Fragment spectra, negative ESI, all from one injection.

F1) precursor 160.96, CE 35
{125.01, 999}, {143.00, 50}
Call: Tentative composition C6H3Cl2O-. This scan alone may not settle the call. Elutes at 1971 s.

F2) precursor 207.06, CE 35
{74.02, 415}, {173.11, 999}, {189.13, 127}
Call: Tentative composition C10H11N2OS-. Possibly formed in the source. Elutes at 1971 s.

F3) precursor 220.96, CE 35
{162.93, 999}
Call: The ion is C8H5Cl2O3-. The selected precursor is its M+2 isotope peak. Elutes at 1972 s.

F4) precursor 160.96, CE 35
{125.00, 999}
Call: Tentative composition C6H3Cl2O-. This scan alone may not settle the call. Elutes at 1973 s.

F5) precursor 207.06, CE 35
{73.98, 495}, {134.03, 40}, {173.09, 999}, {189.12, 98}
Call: Tentative composition C10H11N2OS-. Possibly formed in the source. Elutes at 1973 s.

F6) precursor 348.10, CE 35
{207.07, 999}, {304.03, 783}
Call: Tentatively Ampicillin, CC1(C)SC2C(NC(=O)C(N)c3ccccc3)C(=O)N2C1C(=O)O or a related isomer (C16H19N3O4S, [M-H]-). This scan alone may not settle the call. Confidence 0.54. Elutes at 1974 s.
Candidates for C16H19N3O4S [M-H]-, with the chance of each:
0.54 Ampicillin, CC1(C)SC2C(NC(=O)C(N)c3ccccc3)C(=O)N2C1C(=O)O
0.04 Penicillin T, CC1(C)SC2C(NC(=O)Cc3ccc(N)cc3)C(=O)N2C1C(=O)O
0.42 other

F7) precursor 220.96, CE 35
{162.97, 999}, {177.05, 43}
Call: Tentatively 2,4-Dichlorophenoxyacetic acid, O=C(O)COc1ccc(Cl)cc1Cl or a related isomer (C8H6Cl2O3, [M-H]-). The selected precursor is its M+2 isotope peak. Confidence 0.59. Elutes at 1974 s.

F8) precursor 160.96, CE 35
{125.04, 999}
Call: Tentative composition C6H3Cl2O-. This scan alone may not settle the call. Elutes at 1974 s.

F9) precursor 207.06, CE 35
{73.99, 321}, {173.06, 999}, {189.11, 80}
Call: Tentative composition C10H11N2OS-. Possibly formed in the source. Elutes at 1975 s.

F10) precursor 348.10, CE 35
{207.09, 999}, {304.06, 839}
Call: Tentatively Ampicillin, CC1(C)SC2C(NC(=O)C(N)c3ccccc3)C(=O)N2C1C(=O)O or a related isomer (C16H19N3O4S, [M-H]-). This scan alone may not settle the call. Confidence 0.54. Elutes at 1975 s.
Candidates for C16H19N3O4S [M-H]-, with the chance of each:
0.54 Ampicillin, CC1(C)SC2C(NC(=O)C(N)c3ccccc3)C(=O)N2C1C(=O)O
0.04 Penicillin T, CC1(C)SC2C(NC(=O)Cc3ccc(N)cc3)C(=O)N2C1C(=O)O
0.42 other

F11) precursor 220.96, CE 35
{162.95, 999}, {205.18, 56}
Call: The ion is C8H5Cl2O3-. The selected precursor is its M+2 isotope peak. Elutes at 1976 s.

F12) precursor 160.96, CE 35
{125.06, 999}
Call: Tentative composition C6H3Cl2O-. This scan alone may not settle the call. Elutes at 1976 s.

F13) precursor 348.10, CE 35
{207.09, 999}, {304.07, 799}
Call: Tentatively Ampicillin, CC1(C)SC2C(NC(=O)C(N)c3ccccc3)C(=O)N2C1C(=O)O or a related isomer (C16H19N3O4S, [M-H]-). This scan alone may not settle the call. Confidence 0.54. Elutes at 1977 s.
Candidates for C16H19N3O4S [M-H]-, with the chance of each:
0.54 Ampicillin, CC1(C)SC2C(NC(=O)C(N)c3ccccc3)C(=O)N2C1C(=O)O
0.04 Penicillin T, CC1(C)SC2C(NC(=O)Cc3ccc(N)cc3)C(=O)N2C1C(=O)O
0.42 other

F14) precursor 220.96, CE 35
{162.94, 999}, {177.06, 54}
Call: Tentative composition C8H5Cl2O3-. The selected precursor is its M+2 isotope peak. Elutes at 1978 s.

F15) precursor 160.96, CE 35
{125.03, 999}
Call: Tentative composition C6H3Cl2O-. This scan alone may not settle the call. Elutes at 1978 s.

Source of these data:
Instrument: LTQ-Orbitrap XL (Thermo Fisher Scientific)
Sample metadata: a blank or control run
Data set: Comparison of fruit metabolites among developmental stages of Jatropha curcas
